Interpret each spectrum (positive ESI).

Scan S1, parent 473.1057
strong (>30%): 473.1053 [precursor] 311.0521 [C15H12NaO6+]
medium (5-30%): 427.1659 185.0416 [C6H10NaO5+] 445.1729 335.9483 335.9055 307.1214
weak (<5%): 424.8744 249.0786 333.9900 166.9133 68.9427 74.0296
Result: Likely formula C21H22O11 ([M+Na]+, ion C21H22NaO11+). This scan alone may not settle the call. Confidence 0.92. Retention time: 4.0 min.

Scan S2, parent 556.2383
strong (>30%): 137.0596 [C8H9O2+] 235.0962 [C13H15O4+] 323.1274 217.0858 [C13H13O3+] 329.1381 [C19H21O5+] 341.1382 291.1011 [C19H15O3+]
medium (5-30%): 311.1275 189.0907 [C12H13O2+] 85.0289 [C4H5O2+] 145.0495 [C6H9O4+] 205.0861 [C12H13O3+] 309.1118 359.1483 [C20H23O6+] 153.0548 [C8H9O3+]
weak (<5%): 279.1020 [C18H15O3+] 187.0756 [C12H11O2+] 163.0755 175.0757 180.0867 127.0391 263.1065 149.0595 179.0700 335.9471 97.0289 191.0700 193.0854
Result: [M+NH4]+ of C26H34O12; a weak lead is COc1cc(C2OCC(C(O)c3ccc(OC4OC(CO)C(O)C(O)C4O)c(OC)c3)C2CO)ccc1O or something close to it. Confidence 0.51. Retention time: 4.1 min.

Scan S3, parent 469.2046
strong (>30%): 469.2042 [precursor]
medium (5-30%): 343.0999 [C13H20NaO9+]
weak (<5%): 395.0959 289.1402 [C15H22NaO4+] 207.0632 [C9H12NaO4+] 325.0691 283.0598 353.0857 [C14H18NaO9+] 151.9623 218.9926 138.8965 302.2985 219.2229 289.1735
Result: Likely formula C21H34O10 ([M+Na]+, ion C21H34NaO10+). This scan alone may not settle the call. Confidence 0.92. Retention time: 4.2 min.

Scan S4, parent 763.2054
strong (>30%): 477.1573 763.2054 [precursor]
medium (5-30%): 331.1005 [C12H20NaO9+] 335.9267 746.3954 617.1295 335.9676 265.9322 574.1918 195.0885 82.9334
weak (<5%): 228.1311 82.9238 85.8976
Result: Likely Clitorin, CC1OC(OCC2OC(Oc3c(-c4ccc(O)cc4)oc4cc(O)cc(O)c4c3=O)C(OC3OC(C)C(O)C(O)C3O)C(O)C2O)C(O)C(O)C1O or a close isomer (C33H40O19, [M+Na]+). Likely class: Flavonoids. Confidence 0.80. Retention time: 4.2 min.
Structure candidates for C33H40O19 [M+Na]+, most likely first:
  CC1OC(OCC2OC(Oc3c(-c4ccc(O)cc4)oc4cc(O)cc(O)c4c3=O)C(O)C(OC3OC(C)C(O)C(O)C3O)C2O)C(O)C(O)C1O (14%)
  Clitorin, CC1OC(OCC2OC(Oc3c(-c4ccc(O)cc4)oc4cc(O)cc(O)c4c3=O)C(OC3OC(C)C(O)C(O)C3O)C(O)C2O)C(O)C(O)C1O (12%)
  CC1OC(Oc2c(-c3ccc(O)cc3)oc3cc(O)cc(O)c3c2=O)C(OC2OC(CC3OC(CO)C(O)C(O)C3O)C(O)C(O)C2O)C(O)C1O (4%)
  not listed (70%)

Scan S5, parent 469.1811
strong (>30%): 307.1285 [C15H19N2O5+] 325.1392 [C15H21N2O6+] 191.0814 [C10H11N2O2+]
medium (5-30%): 415.1497 [C21H23N2O7+] 433.1602 [C21H25N2O8+] 451.1707 [C21H27N2O9+] 289.1180 [C15H17N2O4+] 331.1284 [C17H19N2O5+] 397.1391 [C21H21N2O6+] 81.0341 [C5H5O+] 349.1393 [C17H21N2O6+] 109.0286 [C6H5O2+] 389.1696 [C20H25N2O6+] 99.0444 [C5H7O2+] 371.1593 [C20H23N2O5+] 83.0496 [C5H7O+]
weak (<5%): 271.1075 [C15H15N2O3+] 175.0866 127.0389 117.0545 103.0390 407.1835 391.1519 203.0815 451.1078 85.0286 71.0497
Result: Ion formula probably C21H29N2O10+. Confidence 0.85. Retention time: 4.4 min.

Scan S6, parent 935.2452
strong (>30%): 177.0545 [C10H9O3+]
medium (5-30%): 303.0500 [C15H11O7+] 287.0549 [C15H11O6+] 178.0582 321.0965 [C16H17O7+] 339.1079 [C16H19O8+]
weak (<5%): 179.0604 288.0568 289.0607 145.0286 115.0400 207.0642 170.0465 159.1763 195.0647 325.1063 414.7706
Result: [M+H]+ of C42H46O24; a weak lead is COc1cc(C=CC(=O)OCC2OC(OC3C(Oc4c(-c5ccc(O)c(O)c5)oc5cc(OC6OC(CO)C(O)C(O)C6O)cc(O)c5c4=O)OCC(O)C3O)C(O)C(O)C2O)ccc1O or something close to it. Confidence 0.52. Retention time: 4.5 min.
Structure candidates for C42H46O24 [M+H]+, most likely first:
  COc1cc(C=CC(=O)OCC2OC(OC3C(Oc4c(-c5ccc(O)c(O)c5)oc5cc(OC6OC(CO)C(O)C(O)C6O)cc(O)c5c4=O)OCC(O)C3O)C(O)C(O)C2O)ccc1O (10%)
  COc1cc(C=CC(=O)OCC2OC(Oc3c(-c4ccc(O)c(O)c4)oc4cc(OC5OC(CO)C(O)C(O)C5O)cc(O)c4c3=O)C(OC3OCC(O)C(O)C3O)C(O)C2O)ccc1O (in silico) (3%)
  not listed (87%)

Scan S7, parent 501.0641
strong (>30%): 325.0312 [C15H10NaO7+]
medium (5-30%): 501.0637 [precursor] 199.0195 177.0549 [C10H9O3+] 321.1124 299.0782 408.0318 339.0444 62.9617
Result: Likely Quercetin-3-O-glucuronide, O=C(O)C1OC(Oc2c(-c3ccc(O)c(O)c3)oc3cc(O)cc(O)c3c2=O)C(O)C(O)C1O or a close isomer (C21H18O13, [M+Na]+). Confidence 0.71. Retention time: 4.6 min.
Structure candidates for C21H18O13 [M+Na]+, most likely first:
  Quercetin-3-O-glucuronide, O=C(O)C1OC(Oc2c(-c3ccc(O)c(O)c3)oc3cc(O)cc(O)c3c2=O)C(O)C(O)C1O (71%)
  not listed (29%)

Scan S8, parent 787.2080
strong (>30%): 177.0545 [C10H9O3+] 287.0551 [C15H11O6+]
medium (5-30%): 321.0973 [C16H17O7+] 339.1073 [C16H19O8+] 335.9789 145.0287 [C9H5O2+] 335.9443
weak (<5%): 348.6886 766.2645 433.9115 373.7400 634.9843 557.5292 300.0366 278.1990 129.9979
Result: [M+H]+ of C37H38O19; a weak lead is COc1cc(C=CC(=O)OCC2OC(Oc3c(-c4ccc(O)cc4)oc4cc(OC5OC(CO)C(O)C(O)C5O)cc(O)c4c3=O)C(O)C(O)C2O)ccc1O or something close to it. Likely class: Flavonoids. Confidence 0.53. Retention time: 4.6 min.
Structure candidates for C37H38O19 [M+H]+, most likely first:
  COc1cc(C=CC(=O)OCC2OC(OC3C(Oc4c(-c5ccc(O)cc5)oc5cc(O)cc(O)c5c4=O)OC(CO)C(O)C3O)C(O)C(O)C2O)ccc1O (9%)
  COc1cc(C=CC(=O)OCC2OC(Oc3c(-c4ccc(O)cc4)oc4cc(OC5OC(CO)C(O)C(O)C5O)cc(O)c4c3=O)C(O)C(O)C2O)ccc1O (5%)
  COc1cc(C=CC(=O)OC2C(Oc3cc(O)c4c(=O)c(OC5OC(CO)C(O)C(O)C5O)c(-c5ccc(O)cc5)oc4c3)OC(CO)C(O)C2O)ccc1O (5%)
  Allivictoside F, COc1cc(C=CC(=O)OC2C(Oc3c(-c4ccc(O)cc4)oc4cc(OC5OC(CO)C(O)C(O)C5O)cc(O)c4c3=O)OC(CO)C(O)C2O)ccc1O (4%)
  not listed (77%)

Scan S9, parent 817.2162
strong (>30%): 207.0651 [C11H11O4+] 287.0547 [C15H11O6+]
medium (5-30%): 177.0548 [C10H9O3+] 303.0495 [C15H11O7+] 351.1074 [C17H19O8+] 175.0390 [C10H7O3+] 369.1169 [C17H21O9+]
weak (<5%): 335.9385 335.9742 670.5015 746.4882 591.1918 439.6689 336.0847 164.1479
Result: [M+H]+ of C38H40O20; a weak lead is COc1cc(C=CC(=O)OCC2OC(Oc3cc(O)c4c(=O)c(OC5OC(CO)C(O)C(O)C5O)c(-c5ccc(O)cc5)oc4c3)C(O)C(O)C2O)cc(OC)c1O or something close to it. Confidence 0.52. Retention time: 4.7 min.
Structure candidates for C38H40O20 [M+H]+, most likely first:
  COc1cc(C=CC(=O)OCC2OC(Oc3cc(O)c4c(=O)c(OC5OC(CO)C(O)C(O)C5O)c(-c5ccc(O)cc5)oc4c3)C(O)C(O)C2O)cc(OC)c1O (24%)
  COc1cc(C=CC(=O)OCC2OC(Oc3ccc(-c4oc5cc(O)cc(O)c5c(=O)c4OC4OC(CO)C(O)C(O)C4O)cc3)C(O)C(O)C2O)cc(OC)c1O (13%)
  COc1cc(C=CC(=O)OC2C(COC3OC(CO)C(O)C(O)C3O)OC(Oc3cc4c(O)cc(=O)cc-4oc3-c3ccc(O)c(O)c3)C(O)C2O)cc(OC)c1O (10%)
  COc1cc(C=CC(=O)OCC2OC(Oc3c(-c4ccc(O)cc4)oc4cc(OC5OC(CO)C(O)C(O)C5O)cc(O)c4c3=O)C(O)C(O)C2O)cc(OC)c1O (9%)
  COc1cc(C=CC(=O)OC2C(Oc3c(-c4ccc(OC5OC(CO)C(O)C(O)C5O)cc4)oc4cc(O)cc(O)c4c3=O)OC(CO)C(O)C2O)cc(OC)c1O (5%)
  not listed (39%)

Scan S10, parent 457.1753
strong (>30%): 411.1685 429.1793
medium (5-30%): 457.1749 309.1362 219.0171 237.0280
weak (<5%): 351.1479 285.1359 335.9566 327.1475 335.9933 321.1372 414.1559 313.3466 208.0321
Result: Candidate ion formulas, none certain: C19H29N4O7S+, score 0.14. Losses from the precursor: CO to 429.1793. Retention time: 4.8 min.

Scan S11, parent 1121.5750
strong (>30%): 439.3571 [C30H47O2+] 421.3460 [C30H45O+]
medium (5-30%): 85.0289 [C4H5O2+] 205.1589 [C14H21O+] 129.0547 [C6H9O3+] 233.1897 [C16H25O+] 457.3668 [C30H49O3+] 141.0181 [C6H5O4+] 109.1015 [C8H13+] 215.1795 [C16H23+] 219.1744 [C15H23O+] 207.1745 [C14H23O+] 597.3784 245.1897 [C17H25O+] 403.3348 [C30H43+] 149.1326 [C11H17+] 189.1633 [C14H21+] 203.1788 [C15H23+] 381.3152 [C27H41O+] 145.0494 [C6H9O4+] 193.1591 [C13H21O+] 201.1640 [C15H21+] 163.0599 [C6H11O5+] 187.1487 [C14H19+] 147.1167 [C11H15+] 95.0858 [C7H11+] 161.1326 [C12H17+] 147.0650 [C6H11O4+]
Result: [M+H]+ of C54H88O24; a weak lead is CC1OC(OC2C(OC3C(OC4CCC5(C)C(CCC6(C)C5CC=C5C7CC(C)(C)C(O)C(OC8OC(CO)C(O)C(O)C8O)C7(C)CCC56C)C4(C)CO)OC(C(=O)O)C(O)C3O)OC(CO)C(O)C2O)C(O)C(O)C1O or something close to it. Confidence 0.52. Retention time: 4.8 min.

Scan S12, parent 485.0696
strong (>30%): 309.0367 [C15H10NaO6+]
medium (5-30%): 485.0670 [precursor] 335.9753 335.9373 199.0211 [C6H8NaO6+] 336.0238
weak (<5%): 376.8469
Result: Ion formula probably C21H18NaO12+. Confidence 0.85. Retention time: 4.8 min.
Structure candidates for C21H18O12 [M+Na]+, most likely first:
  kaempferol 5-O-glucuronide, O=C(O)C1OC(Oc2cc(O)cc3oc(-c4ccc(O)cc4)c(O)c(=O)c23)C(O)C(O)C1O (26%)
  O=C(O)C1OC(Oc2c(-c3ccc(O)c(O)c3)oc3cccc(O)c3c2=O)C(O)C(O)C1O (6%)
  not listed (68%)

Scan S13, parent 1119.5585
strong (>30%): 455.3518 [C30H47O3+] 437.3411 [C30H45O2+] 473.3622 [C30H49O4+]
medium (5-30%): 419.3311 [C30H43O+] 85.0289 [C4H5O2+] 141.0184 [C6H5O4+] 379.2984 [C27H39O+] 649.3945 [C36H57O10+] 129.0546 [C6H9O3+] 189.1639 [C14H21+] 231.1747 [C16H23O+] 397.3087 [C27H41O2+] 425.3424 [C29H45O2+] 207.1749 [C14H23O+] 97.0651 [C6H9O+] 261.1841 [C17H25O2+] 631.3798 613.3733 149.1325 [C11H17+] 175.1480 [C13H19+] 147.0652 [C6H11O4+] 203.1795 [C15H23+] 109.1013 [C8H13+] 205.1589 [C14H21O+]
weak (<5%): 409.3452 [C29H45O+] 177.1640 [C13H21+] 201.1644 [C15H21+] 401.3187 [C30H41+]
Result: [M+H]+ of C54H86O24; a weak lead is CC1OC(OC2C(OC3C(OC4CCC5(C)C(CCC6(C)C5CC=C5C7CC(C)(COC8OC(CO)C(O)C(O)C8O)CC(=O)C7(C)CCC56C)C4(C)CO)OC(C(=O)O)C(O)C3O)OC(CO)C(O)C2O)C(O)C(O)C1O or something close to it. Likely class: Prenol lipids. Confidence 0.51. Retention time: 5.0 min.
Structure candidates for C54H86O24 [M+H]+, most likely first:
  CC1OC(OC2C(OC3C(OC4CCC5(C)C(CCC6(C)C5CC=C5C7CC(C)(COC8OC(CO)C(O)C(O)C8O)CC(=O)C7(C)CCC56C)C4(C)CO)OC(C(=O)O)C(O)C3O)OC(CO)C(O)C2O)C(O)C(O)C1O (11%)
  not listed (89%)

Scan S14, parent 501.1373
strong (>30%): 483.1255 [C23H24NaO10+]
medium (5-30%): 501.1360 [precursor] 339.0490 [C16H12NaO7+] 321.0737 [C17H14NaO5+] 185.0419 [C6H10NaO5+]
weak (<5%): 352.1265 471.1280 288.2791 320.0639 296.0666 177.0532 250.8833 348.7361 381.3294 74.9528 54.0321 57.0195
Result: Likely formula C23H26O11 ([M+Na]+, ion C23H26NaO11+). Confidence 0.87. Retention time: 5.0 min.

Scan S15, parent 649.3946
strong (>30%): 437.3409 [C30H45O2+] 141.0181 [C6H5O4+] 97.0652 [C6H9O+] 455.3511 [C30H47O3+] 419.3305 [C30H43O+] 189.1638 [C14H21+] 207.1738 [C14H23O+]
medium (5-30%): 159.1169 [C12H15+] 95.0860 [C7H11+] 231.1740 [C16H23O+] 379.2998 [C27H39O+] 173.1325 [C13H17+] 175.1481 [C13H19+] 149.1324 [C11H17+] 187.1481 [C14H19+] 201.1633 [C15H21+] 177.1635 [C13H21+] 205.1584 [C14H21O+] 213.1638 [C16H21+] 161.1325 [C12H17+] 217.1588 [C15H21O+] 261.1856 [C17H25O2+] 121.1014 [C9H13+] 631.3845 [C36H55O9+] 147.1165 [C11H15+] 199.1484 [C15H19+] 109.1016 [C8H13+] 425.3406 [C29H45O2+]
Result: [M+H]+ of C36H56O10; a weak lead is CC1(C)CCC2(C(=O)O)CCC3(C)C(=CCC4C5(C)CCC(OC6OC(C(=O)O)C(O)C(O)C6O)C(C)(CO)C5CCC43C)C2C1 or something close to it. Confidence 0.70. Retention time: 5.0 min.

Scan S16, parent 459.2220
strong (>30%): 193.1586 [C13H21O+] 135.1168 [C10H15+] 211.1691 [C13H23O2+] 175.1480 [C13H19+] 109.1014 [C8H13+] 119.0857 [C9H11+]
medium (5-30%): 133.1012 [C10H13+] 95.0859 [C7H11+] 137.0960 [C9H13O+] 121.1013 [C9H13+] 151.1481 [C11H19+] 127.0390 [C6H7O3+] 123.0806 [C8H11O+] 85.0290 [C4H5O2+] 149.1324 [C11H17+]
weak (<5%): 107.0859 [C8H11+] 339.1220 105.0184 69.0705 165.1636 151.1116 123.1169 145.0494 83.0497 105.0701 109.0288 351.1216 81.0704
Result: [M+H]+ of C22H34O10; a weak lead is CC1=CC(=O)CC(C)(C)C1CCC(C)OC1OC(COC(=O)CC(=O)O)C(O)C(O)C1O or something close to it. Likely class: Fatty Acyls. Confidence 0.70. Retention time: 5.1 min.
Structure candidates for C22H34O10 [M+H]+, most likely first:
  CC1=CC(=O)CC(C)(C)C1CCC(C)OC1OC(COC(=O)CC(=O)O)C(O)C(O)C1O (70%)
  not listed (30%)

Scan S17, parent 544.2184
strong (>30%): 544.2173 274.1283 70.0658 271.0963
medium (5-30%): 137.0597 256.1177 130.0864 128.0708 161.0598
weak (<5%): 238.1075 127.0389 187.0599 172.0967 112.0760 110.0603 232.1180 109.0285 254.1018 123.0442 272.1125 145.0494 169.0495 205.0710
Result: Candidate ion formulas, none certain: C28H34NO10+, score 0.70. If C28H34NO10+: peaks explained: 274.1283 C12H20NO6+, 271.0963 C16H15O4+, 256.1177 C12H18NO5+, 238.1075 C12H16NO4+, 187.0599 C8H11O5+, 172.0967 C8H14NO3+, 161.0598 C10H9O2+, 137.0597 C8H9O2+, 127.0389 C6H7O3+. Retention time: 5.2 min.

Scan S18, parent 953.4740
strong (>30%): 145.0495 [C6H9O4+] 435.3249 [C30H43O2+] 453.3358 [C30H45O3+]
medium (5-30%): 407.3300 [C29H43O+] 201.1640 [C15H21+] 423.3249 [C29H43O2+] 187.1480 [C14H19+] 85.0288 [C4H5O2+] 189.1636 [C14H21+] 395.2939 [C27H39O2+] 127.0394 [C6H7O3+] 205.1586 [C14H21O+] 233.1535 [C15H21O2+] 247.1695 [C16H23O2+] 175.1478 [C13H19+] 203.1796 [C15H23+] 101.0237 [C4H5O3+] 95.0862 [C7H11+] 213.1641 [C16H21+] 161.1319 [C12H17+] 159.1169 [C12H15+] 173.1323 [C13H17+] 149.1325 [C11H17+] 177.1640 [C13H21+] 163.1479 [C12H19+] 111.0810 [C7H11O+] 145.1013 [C11H13+] 109.1014 [C8H13+]
Result: Ion formula probably C48H73O19+. Another ion of the same compound would help confirm this. Confidence 0.88. Retention time: 5.2 min.

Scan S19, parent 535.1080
strong (>30%): 287.0911 [C16H15O5+] 287.0552 [C15H11O6+]
medium (5-30%): 163.0389 [C9H7O3+] 269.0806 [C16H13O4+]
weak (<5%): 153.0546 [C8H9O3+] 135.0441 [C8H7O2+] 177.0545 259.0964 535.1089 [precursor] 137.0596 285.0747 286.0797
Result: [M+H]+ of C24H22O14; a weak lead is UNII-Y21Y84KXUM, O=C(O)CC(=O)OCC1OC(Oc2c(-c3ccc(O)cc3)oc3cc(O)cc(O)c3c2=O)C(O)C(O)C1O or something close to it. This scan alone may not settle the call. Confidence 0.59. Retention time: 5.2 min.
Structure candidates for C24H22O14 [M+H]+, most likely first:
  UNII-Y21Y84KXUM, O=C(O)CC(=O)OCC1OC(Oc2c(-c3ccc(O)cc3)oc3cc(O)cc(O)c3c2=O)C(O)C(O)C1O (59%)
  not listed (41%)

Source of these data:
Organism: Trifolium repens
Mass spectrometer: Orbitrap Fusion
Setting: botanical garden, adult live plants
Dataset: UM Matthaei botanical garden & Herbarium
